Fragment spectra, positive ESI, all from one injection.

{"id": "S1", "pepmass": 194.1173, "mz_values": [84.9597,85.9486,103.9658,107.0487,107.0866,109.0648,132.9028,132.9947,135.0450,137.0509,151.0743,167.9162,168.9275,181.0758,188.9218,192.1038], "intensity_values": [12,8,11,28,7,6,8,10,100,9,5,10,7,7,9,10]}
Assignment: Ion formula C11H16NO2+; adduct and structure open. A better scan would help confirm this. Elutes at 57 s.
Peak assignments: 107.0487: C7H7O+ (loss of C4H9NO) | 109.0648: C7H9O+ (loss of C4H7NO) | 135.0450: C8H7O2+ (loss of C3H9N)
Possible structures for C11H16NO2 [M]+ (probability): (4-carboxyphenyl)methyl-trimethylazanium, C[N+](C)(C)Cc1ccc(C(=O)O)cc1 0.24 | not listed 0.76

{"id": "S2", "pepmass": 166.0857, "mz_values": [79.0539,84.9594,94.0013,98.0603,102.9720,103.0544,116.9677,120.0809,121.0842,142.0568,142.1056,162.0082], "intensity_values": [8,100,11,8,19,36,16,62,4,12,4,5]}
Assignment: C9H12NO2+; most likely C9H11NO2 as [M+H]+. No structure assigned. Some main peaks are unassigned, so the spectrum may be mixed. Elutes at 61 s.

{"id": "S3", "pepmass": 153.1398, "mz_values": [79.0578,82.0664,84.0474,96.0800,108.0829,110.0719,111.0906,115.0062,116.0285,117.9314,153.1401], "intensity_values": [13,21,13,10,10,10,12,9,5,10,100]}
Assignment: Mass differences fit C2H7N to 108.0829. Small ions: 96.0800 C6H10N+. No confident formula. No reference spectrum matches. Elutes at 135 s.

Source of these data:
MS platform: maXis
Run type: blank
Method: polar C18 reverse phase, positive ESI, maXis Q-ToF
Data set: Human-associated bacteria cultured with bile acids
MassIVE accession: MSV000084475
